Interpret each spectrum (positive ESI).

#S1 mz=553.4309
57.070/117 [C4H9+]|71.086/129 [C5H11+]|85.101/84 [C6H13+]|87.044/49 [C4H7O2+]|89.060/1000 [C4H9O2+]|130.086/75|133.086/629 [C6H13O3+]|177.112/191 [C8H17O4+]|371.227/83 [C16H35O9+ (loss of C13H26)]
-> C29H61O9+; most likely C29H60O9 as [M+H]+. No structure assigned. Confidence 0.82. Eluted at 7.5 min.
Structure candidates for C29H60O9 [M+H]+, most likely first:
  CCCCCCCCCCCC(C)OCCOCCOCCOCCOCCOCCOCCOCCO 0.14
  CCCCCCCCCCCCCOCCOCCOCCOCCOCCOCCOCCOCCO 0.11
  not listed 0.75

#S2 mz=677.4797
59.049/6 [C3H7O+]|89.060/15 [C4H9O2+]|133.086/9 [C6H13O3+]|557.401/16 [C29H58NaO8+ (loss of C5H12O3)]|677.479/1000 [C34H70NaO11+ precursor]
-> C34H70NaO11+; most likely C34H70O11 as [M+Na]+. No structure assigned. Class: Organooxygen compounds. This ion alone may not settle the call. Confidence 0.82. Eluted at 7.5 min.

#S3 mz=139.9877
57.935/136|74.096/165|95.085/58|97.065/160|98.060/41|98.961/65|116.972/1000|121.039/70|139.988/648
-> Likely inorganic or metal-containing ion. A better scan would help confirm this. Confidence 0.78. Eluted at 7.6 min.

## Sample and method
Source given for the study: built environment
Instrument: Q Exactive
Setting: research building
Extract: 50% ethanol
Material: concrete surface swab
Method: C18 positive ESI Q Exactive Plus
Surface location: floor_lab
Data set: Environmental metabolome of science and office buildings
